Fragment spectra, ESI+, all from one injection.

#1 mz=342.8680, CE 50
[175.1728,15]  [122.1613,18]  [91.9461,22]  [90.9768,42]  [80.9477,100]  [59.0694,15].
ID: Likely salt cluster ion: C3H3O6Cl2Na6+. Elutes at 8.6 min.

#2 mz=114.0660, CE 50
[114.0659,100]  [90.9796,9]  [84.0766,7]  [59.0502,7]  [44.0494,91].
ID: Ion C4H8N3O+, likely [M+H]+ of C4H7N3O; structure open. Elutes at 8.6 min.
Assigned peaks: 44.0494 C2H6N+ loss of C2H2N2O | 114.0659 precursor
Chance of each structure for C4H7N3O [M+H]+: Creatinine, CN1CC(=O)NC1=N, p=37% | other, p=63%

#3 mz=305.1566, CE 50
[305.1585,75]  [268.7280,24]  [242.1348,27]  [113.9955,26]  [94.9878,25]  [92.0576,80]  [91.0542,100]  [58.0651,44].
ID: Low-mass fragments fit 91.0542 C7H7+, 58.0651 C3H8N+. Commonly read as 91.0542 (benzyl or tropylium), though other structures fit. No confident formula. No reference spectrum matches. The spectrum may be mixed. Elutes at 8.6 min.

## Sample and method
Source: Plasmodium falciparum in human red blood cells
Instrument: Thermo Orbitrap Exploris 240
Sample metadata: strain: PfD7-GFP; time: 8 h; material: red blood cells; dose: 41 µM; health: infected; chromatography: HILIC; Atlantis Premier BEH Z-HILIC (100 x 2.1mm, 1.7um)
Data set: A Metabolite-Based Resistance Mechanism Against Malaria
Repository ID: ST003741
